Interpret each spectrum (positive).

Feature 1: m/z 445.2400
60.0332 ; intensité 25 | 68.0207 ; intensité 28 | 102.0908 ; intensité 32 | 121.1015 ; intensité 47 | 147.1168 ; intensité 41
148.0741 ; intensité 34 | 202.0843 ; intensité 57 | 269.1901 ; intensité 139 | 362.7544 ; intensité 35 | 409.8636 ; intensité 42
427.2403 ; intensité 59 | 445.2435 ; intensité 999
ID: By mass alone: 147.1168 C11H15+, 121.1015 C9H13+. RT 4.9 min.

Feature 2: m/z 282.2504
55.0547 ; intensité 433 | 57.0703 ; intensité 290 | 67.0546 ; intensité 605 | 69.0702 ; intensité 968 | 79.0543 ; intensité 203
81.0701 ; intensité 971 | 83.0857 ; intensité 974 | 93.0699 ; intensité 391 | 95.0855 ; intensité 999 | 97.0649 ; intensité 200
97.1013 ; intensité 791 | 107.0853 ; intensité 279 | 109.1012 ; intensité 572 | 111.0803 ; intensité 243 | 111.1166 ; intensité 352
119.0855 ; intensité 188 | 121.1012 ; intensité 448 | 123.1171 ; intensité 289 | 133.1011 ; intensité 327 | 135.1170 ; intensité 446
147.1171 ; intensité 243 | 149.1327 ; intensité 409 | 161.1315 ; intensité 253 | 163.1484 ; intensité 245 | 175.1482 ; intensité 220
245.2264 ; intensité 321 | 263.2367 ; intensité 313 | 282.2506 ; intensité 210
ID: Tentative composition C18H33O2+. What was isolated is the M+1 isotope of that ion. Confidence 0.60. RT 6.5 min.

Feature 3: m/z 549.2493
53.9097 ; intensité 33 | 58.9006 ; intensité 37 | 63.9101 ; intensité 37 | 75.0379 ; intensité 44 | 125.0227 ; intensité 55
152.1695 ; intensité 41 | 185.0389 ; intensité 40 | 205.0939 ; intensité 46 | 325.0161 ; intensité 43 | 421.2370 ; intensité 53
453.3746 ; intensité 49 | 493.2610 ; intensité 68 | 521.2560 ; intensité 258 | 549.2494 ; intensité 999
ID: Neutral losses: CO to 521.2560. Candidate ion formulas, none certain: C20H41N2O15+ (score 0.09, explains 46%). RT 7.7 min.

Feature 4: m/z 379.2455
81.0698 ; intensité 91 "C6H9+" | 95.0854 ; intensité 106 "C7H11+" | 109.1013 ; intensité 69 "C8H13+" | 127.9331 ; intensité 61 | 145.1013 ; intensité 84 "C11H13+"
159.1166 ; intensité 84 "C12H15+" | 173.1323 ; intensité 77 "C13H17+" | 175.1485 ; intensité 77 "C13H19+" | 379.2464 ; intensité 999 "precursor"
ID: Tentative composition C20H36NaO5+. Another ion of the same compound would help confirm this. Confidence 0.72. RT 4.9 min.

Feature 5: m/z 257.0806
109.1014 ; intensité 28 | 131.0490 ; intensité 388 "C9H7O+ loss of C6H6O3" | 140.0681 ; intensité 176 | 153.0182 ; intensité 530 "C7H5O4+ loss of C8H8" | 211.1490 ; intensité 28
257.0802 ; intensité 999 "precursor"
ID: Ion C15H13O4+, likely [M+H]+ of C15H12O4; structure open. Confidence 0.99. RT 5.1 min.
Possible structures for C15H12O4 [M+H]+ (probability): O=C1CC(=C2C=CCC=C2)Oc2cc(O)cc(O)c21 (in silico) 0.10 | Pinocembrin chalcone, O=C(C=Cc1ccccc1)c1c(O)cc(O)cc1O 0.07 | other 0.83

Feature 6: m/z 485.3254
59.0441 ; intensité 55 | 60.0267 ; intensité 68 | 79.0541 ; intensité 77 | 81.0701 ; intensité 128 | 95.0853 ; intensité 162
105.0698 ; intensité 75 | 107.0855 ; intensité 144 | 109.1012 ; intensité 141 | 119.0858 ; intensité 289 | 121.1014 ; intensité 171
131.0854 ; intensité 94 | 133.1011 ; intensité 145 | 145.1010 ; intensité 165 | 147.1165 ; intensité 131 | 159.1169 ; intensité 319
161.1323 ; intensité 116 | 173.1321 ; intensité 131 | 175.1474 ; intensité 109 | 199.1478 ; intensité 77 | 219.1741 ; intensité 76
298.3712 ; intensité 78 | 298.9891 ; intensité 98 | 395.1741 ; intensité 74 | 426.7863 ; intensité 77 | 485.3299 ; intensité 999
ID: Candidate ion formulas, none certain: C30H45O5+ (score 0.79, explains 88%). Assuming C30H45O5+: assigned ions: 219.1741 C15H23O+, 199.1478 C15H19+, 175.1474 C13H19+, 173.1321 C13H17+, 161.1323 C12H17+, 159.1169 C12H15+, 147.1165 C11H15+, 145.1010 C11H13+, 133.1011 C10H13+, 131.0854 C10H11+, 121.1014 C9H13+, 119.0858 C9H11+, 109.1012 C8H13+, 107.0855 C8H11+, 105.0698 C8H9+, 95.0853 C7H11+, 81.0701 C6H9+, 79.0541 C6H7+. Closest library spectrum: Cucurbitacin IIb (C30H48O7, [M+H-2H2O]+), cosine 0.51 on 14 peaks; too weak to name it. RT 4.3 min.

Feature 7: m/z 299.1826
75.0445 ; intensité 43 "C3H7O2+" | 83.0858 ; intensité 73 "C6H11+" | 95.0856 ; intensité 60 "C7H11+" | 107.0853 ; intensité 49 "C8H11+ loss of C6H17NaO5" | 119.0848 ; intensité 47 "C9H11+ loss of C5H17NaO5"
131.0858 ; intensité 67 "C10H11+ loss of C4H17NaO5" | 133.0640 ; intensité 54 "C9H9O+ loss of C5H19NaO4" | 179.0344 ; intensité 47 | 197.1333 ; intensité 55 | 223.0754 ; intensité 60
239.1062 ; intensité 48 | 253.1954 ; intensité 62 | 299.1830 ; intensité 999 "precursor"
ID: Tentative composition C14H28NaO5+. Another ion of the same compound would help confirm this. Confidence 0.84. RT 3.8 min.

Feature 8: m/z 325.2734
67.0546 ; intensité 313 "C5H7+" | 69.0701 ; intensité 97 "C5H9+" | 71.0858 ; intensité 999 "C5H11+" | 79.0544 ; intensité 85 "C6H7+" | 81.0701 ; intensité 483 "C6H9+"
83.0855 ; intensité 115 "C6H11+" | 91.0546 ; intensité 79 "C7H7+" | 93.0701 ; intensité 111 "C7H9+" | 95.0853 ; intensité 414 "C7H11+" | 97.1011 ; intensité 216 "C7H13+"
99.0804 ; intensité 881 "C6H11O+" | 105.0699 ; intensité 75 "C8H9+" | 107.0851 ; intensité 128 "C8H11+" | 109.1012 ; intensité 307 "C8H13+" | 123.1165 ; intensité 120 "C9H15+"
125.0961 ; intensité 114 "C8H13O+" | 135.1171 ; intensité 254 "C10H15+ loss of C10H22O3" | 137.1329 ; intensité 76 "C10H17+ loss of C10H20O3" | 147.1165 ; intensité 466 "C11H15+ loss of C9H22O3" | 153.1276 ; intensité 126 "C10H17O+ loss of C10H20O2"
163.1483 ; intensité 125 "C12H19+ loss of C8H18O3" | 165.1272 ; intensité 214 "C11H17O+ loss of C9H20O2" | 173.1322 ; intensité 74 "C13H17+ loss of C7H20O3" | 181.1582 ; intensité 75 "C12H21O+ loss of C8H16O2" | 243.2101 ; intensité 221 "C18H27+ loss of C2H10O3"
261.2213 ; intensité 277 "C18H29O+ loss of C2H8O2" | 279.2312 ; intensité 791 "C18H31O2+ loss of C2H6O" | 325.2739 ; intensité 72 "precursor"
ID: Ion C20H37O3+, likely [M+H]+ of C20H36O3; structure open. Confidence 0.93. RT 8.2 min.

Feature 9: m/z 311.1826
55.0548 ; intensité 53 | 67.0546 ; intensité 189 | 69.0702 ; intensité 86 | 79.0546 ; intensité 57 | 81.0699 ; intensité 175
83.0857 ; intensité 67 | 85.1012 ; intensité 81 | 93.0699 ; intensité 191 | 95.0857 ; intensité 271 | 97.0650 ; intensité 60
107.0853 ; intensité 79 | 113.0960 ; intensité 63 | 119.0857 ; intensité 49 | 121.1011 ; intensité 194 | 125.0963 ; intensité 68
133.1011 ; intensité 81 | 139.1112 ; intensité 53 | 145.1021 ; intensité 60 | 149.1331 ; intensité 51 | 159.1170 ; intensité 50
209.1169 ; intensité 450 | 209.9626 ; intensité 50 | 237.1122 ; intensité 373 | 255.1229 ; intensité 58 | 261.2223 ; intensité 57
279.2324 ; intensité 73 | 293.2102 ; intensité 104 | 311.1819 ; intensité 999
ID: By mass alone: 159.1170 C12H15+, 149.1331 C11H17+, 133.1011 C10H13+, 125.0963 C8H13O+, 121.1011 C9H13+, 119.0857 C9H11+, 113.0960 C7H13O+, 107.0853 C8H11+, 97.0650 C6H9O+, 95.0857 C7H11+, 93.0699 C7H9+, 85.1012 C6H13+, 83.0857 C6H11+, 81.0699 C6H9+, 79.0546 C6H7+, 69.0702 C5H9+, 67.0546 C5H7+, 55.0548 C4H7+. RT 5.2 min.

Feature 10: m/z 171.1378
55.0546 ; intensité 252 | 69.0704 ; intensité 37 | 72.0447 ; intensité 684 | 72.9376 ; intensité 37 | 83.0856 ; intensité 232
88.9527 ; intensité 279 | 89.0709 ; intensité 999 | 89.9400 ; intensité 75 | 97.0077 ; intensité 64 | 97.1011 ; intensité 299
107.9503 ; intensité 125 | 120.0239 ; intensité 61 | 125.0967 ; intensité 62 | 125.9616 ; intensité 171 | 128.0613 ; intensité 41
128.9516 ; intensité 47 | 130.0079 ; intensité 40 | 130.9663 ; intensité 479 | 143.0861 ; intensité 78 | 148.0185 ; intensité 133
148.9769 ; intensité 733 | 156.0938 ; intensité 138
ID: Tentative composition C10H19O2+. The call may need more than this one scan. Some main peaks are unassigned, so the spectrum may be mixed. RT 4.6 min.

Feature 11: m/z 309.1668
69.0703 ; intensité 58 "C5H9+" | 81.0701 ; intensité 87 "C6H9+" | 93.0692 ; intensité 49 "C7H9+" | 95.0855 ; intensité 124 "C7H11+" | 109.1016 ; intensité 71 "C8H13+"
135.1165 ; intensité 80 "C10H15+ loss of C5H11NaO5" | 140.1439 ; intensité 55 | 157.1021 ; intensité 68 "C12H13+ loss of C3H13NaO5" | 159.1147 ; intensité 55 | 178.7820 ; intensité 49
266.2201 ; intensité 66 | 277.2160 ; intensité 69 | 291.1956 ; intensité 190 | 309.1669 ; intensité 999 "precursor"
ID: Tentative composition C15H26NaO5+. The call may need more than this one scan. Confidence 0.68. RT 5.5 min.

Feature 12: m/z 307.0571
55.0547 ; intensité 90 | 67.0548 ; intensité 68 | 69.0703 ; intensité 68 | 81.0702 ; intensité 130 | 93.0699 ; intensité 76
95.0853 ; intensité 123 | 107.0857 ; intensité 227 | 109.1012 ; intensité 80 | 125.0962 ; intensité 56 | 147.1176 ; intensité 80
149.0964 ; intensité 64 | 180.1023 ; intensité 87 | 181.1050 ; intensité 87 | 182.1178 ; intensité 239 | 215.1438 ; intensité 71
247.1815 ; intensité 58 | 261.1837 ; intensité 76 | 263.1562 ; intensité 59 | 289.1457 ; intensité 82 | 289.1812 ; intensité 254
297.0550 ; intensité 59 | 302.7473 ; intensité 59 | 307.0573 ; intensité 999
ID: Ion formula C16H12NaO5+; adduct and structure open. Another ion of the same compound would help confirm this. RT 3.8 min.

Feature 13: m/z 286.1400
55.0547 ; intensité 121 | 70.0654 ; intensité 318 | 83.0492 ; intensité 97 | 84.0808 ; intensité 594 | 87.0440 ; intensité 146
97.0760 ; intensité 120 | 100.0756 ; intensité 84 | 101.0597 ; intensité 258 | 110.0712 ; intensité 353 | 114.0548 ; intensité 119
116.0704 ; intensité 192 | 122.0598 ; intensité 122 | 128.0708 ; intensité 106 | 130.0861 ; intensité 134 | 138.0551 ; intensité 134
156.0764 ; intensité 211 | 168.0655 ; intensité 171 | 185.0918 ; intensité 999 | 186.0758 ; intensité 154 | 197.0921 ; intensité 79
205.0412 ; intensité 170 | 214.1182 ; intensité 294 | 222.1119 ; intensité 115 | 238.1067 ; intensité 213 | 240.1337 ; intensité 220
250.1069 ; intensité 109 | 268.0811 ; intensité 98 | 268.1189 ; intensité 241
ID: Neutral losses: CH2O2 to 240.1337. Candidate ion formulas, none certain: C12H20N3O5+ (score 0.73, explains 91%). Top candidate: [M+H]+ of C12H19N3O5. Assuming C12H20N3O5+: fragment formulas: 240.1337 C11H18N3O3+, 214.1182 C9H16N3O3+, 197.0921 C9H13N2O3+, 186.0758 C8H12NO4+, 185.0918 C8H13N2O3+, 168.0655 C8H10NO3+, 156.0764 C6H10N3O2+, 138.0551 C7H8NO2+, 130.0861 C6H12NO2+, 128.0708 C6H10NO2+, 122.0598 C7H8NO+, 116.0704 C5H10NO2+, 114.0548 C5H8NO2+, 110.0712 C5H8N3+, 101.0597 C5H9O2+, 100.0756 C5H10NO+, 97.0760 C5H9N2+, 87.0440 C4H7O2+, 84.0808 C5H10N+, 83.0492 C5H7O+, 70.0654 C4H8N+, 55.0547 C4H7+. RT 0.3 min.

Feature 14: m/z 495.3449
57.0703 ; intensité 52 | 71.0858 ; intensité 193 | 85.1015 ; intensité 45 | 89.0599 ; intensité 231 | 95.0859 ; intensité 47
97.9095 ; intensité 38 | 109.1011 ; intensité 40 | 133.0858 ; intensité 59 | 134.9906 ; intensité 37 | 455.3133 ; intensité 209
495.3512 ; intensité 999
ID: Candidate ion formulas, none certain: C25H52O7P+ (score 0.55, explains 86%). Top candidate: [M+H]+ of C25H51O7P. Assuming C25H52O7P+: fragments: 455.3133 C22H48O7P+, 109.1011 C8H13+, 95.0859 C7H11+, 85.1015 C6H13+, 71.0858 C5H11+, 57.0703 C4H9+. RT 6.7 min.

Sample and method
Source: Mus musculus
Mass spectrometer: Q Exactive
Preparation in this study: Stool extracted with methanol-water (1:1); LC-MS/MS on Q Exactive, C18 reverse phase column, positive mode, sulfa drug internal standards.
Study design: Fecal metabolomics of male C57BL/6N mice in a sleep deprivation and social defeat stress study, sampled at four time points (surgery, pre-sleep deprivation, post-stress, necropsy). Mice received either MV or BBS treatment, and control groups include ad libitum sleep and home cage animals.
Sleep: sleep deprivation
Strain: C57BL/6N
Extract: methanol-water (1:1)
Latitude and longitude as deposited: 42.06 N, 87.67 W
Material: stool
Method: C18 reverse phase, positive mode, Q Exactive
Treatment: MV
Time: surgery
Study: ONR Primary - Stool
Keywords: sleep, GNPS, ONR, Stool, Metabolomics
